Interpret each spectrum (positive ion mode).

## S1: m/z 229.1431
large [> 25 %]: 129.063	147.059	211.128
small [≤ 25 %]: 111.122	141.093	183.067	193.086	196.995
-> Best ion formula, uncertain: C12H21O4+. This scan alone may not settle the call. Much of the strong signal is not assigned to this ion. tR 536 s.

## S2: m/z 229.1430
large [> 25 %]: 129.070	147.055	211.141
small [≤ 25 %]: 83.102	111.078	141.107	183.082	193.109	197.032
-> Best ion formula, uncertain: C12H21O4+. This scan alone may not settle the call. Much of the strong signal is not assigned to this ion. tR 537 s.

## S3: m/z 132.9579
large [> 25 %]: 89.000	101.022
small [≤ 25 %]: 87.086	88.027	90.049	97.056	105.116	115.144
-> Reads as inorganic or metal-containing ion. This scan alone may not settle the call. tR 537 s.

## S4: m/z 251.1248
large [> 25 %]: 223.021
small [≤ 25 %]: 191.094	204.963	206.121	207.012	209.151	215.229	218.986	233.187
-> Best ion formula, uncertain: C12H20NaO4+. This ion alone may not settle the call. Much of the strong signal is not assigned to this ion. tR 538 s.

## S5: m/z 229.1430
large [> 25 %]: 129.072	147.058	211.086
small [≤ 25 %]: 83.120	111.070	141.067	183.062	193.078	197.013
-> Ion formula C12H21O4+; adduct and structure open. This scan alone may not settle the call. Much of the strong signal is not assigned to this ion. tR 538 s.

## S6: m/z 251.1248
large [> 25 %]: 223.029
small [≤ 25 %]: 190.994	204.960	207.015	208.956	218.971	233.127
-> Best ion formula, uncertain: C12H20NaO4+. This ion alone may not settle the call. Much of the strong signal is not assigned to this ion. tR 539 s.

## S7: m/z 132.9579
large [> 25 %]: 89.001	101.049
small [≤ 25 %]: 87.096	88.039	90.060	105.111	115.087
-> Reads as inorganic or metal-containing ion. This scan alone may not settle the call. tR 539 s.

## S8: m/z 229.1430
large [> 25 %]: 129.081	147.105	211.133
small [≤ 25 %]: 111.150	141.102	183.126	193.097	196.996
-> Best ion formula, uncertain: C12H21O4+. This scan alone may not settle the call. Much of the strong signal is not assigned to this ion. tR 539 s.

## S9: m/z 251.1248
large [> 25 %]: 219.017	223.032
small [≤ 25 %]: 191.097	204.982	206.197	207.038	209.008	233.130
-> Best ion formula, uncertain: C12H20NaO4+. This ion alone may not settle the call. Much of the strong signal is not assigned to this ion. tR 539 s.

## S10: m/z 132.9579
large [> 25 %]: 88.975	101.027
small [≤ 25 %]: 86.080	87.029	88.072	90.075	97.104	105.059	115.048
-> Reads as inorganic or metal-containing ion. This scan alone may not settle the call. tR 539 s.

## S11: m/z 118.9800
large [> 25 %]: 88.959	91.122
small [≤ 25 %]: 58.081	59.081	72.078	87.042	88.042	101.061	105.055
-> Reads as inorganic or metal-containing ion. This scan alone may not settle the call. tR 540 s.

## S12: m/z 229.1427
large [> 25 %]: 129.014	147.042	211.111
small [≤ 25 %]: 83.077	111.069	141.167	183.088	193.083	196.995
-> Best ion formula, uncertain: C12H21O4+. This scan alone may not settle the call. Much of the strong signal is not assigned to this ion. tR 540 s.

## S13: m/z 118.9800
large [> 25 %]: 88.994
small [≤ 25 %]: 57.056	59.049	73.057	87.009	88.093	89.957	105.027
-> Reads as inorganic or metal-containing ion. This scan alone may not settle the call. tR 541 s.

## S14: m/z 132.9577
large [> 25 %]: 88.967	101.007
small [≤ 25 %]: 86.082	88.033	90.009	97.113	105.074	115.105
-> Reads as inorganic or metal-containing ion. This scan alone may not settle the call. tR 541 s.

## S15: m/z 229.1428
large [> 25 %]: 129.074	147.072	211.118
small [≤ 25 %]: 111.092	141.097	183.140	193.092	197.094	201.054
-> Best ion formula, uncertain: C12H21O4+. This scan alone may not settle the call. Much of the strong signal is not assigned to this ion. tR 541 s.

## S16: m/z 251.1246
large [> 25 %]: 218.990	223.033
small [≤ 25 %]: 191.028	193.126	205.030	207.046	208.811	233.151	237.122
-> Best ion formula, uncertain: C12H20NaO4+. This ion alone may not settle the call. Much of the strong signal is not assigned to this ion. tR 541 s.

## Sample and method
Organism or sample type: Homo sapiens
Mass spectrometer: LTQ Orbitrap Velos (Thermo Scientific)
Material: maternal plasma
Data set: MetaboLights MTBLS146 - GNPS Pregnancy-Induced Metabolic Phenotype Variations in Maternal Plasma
Keywords: Homo sapiens
Accession: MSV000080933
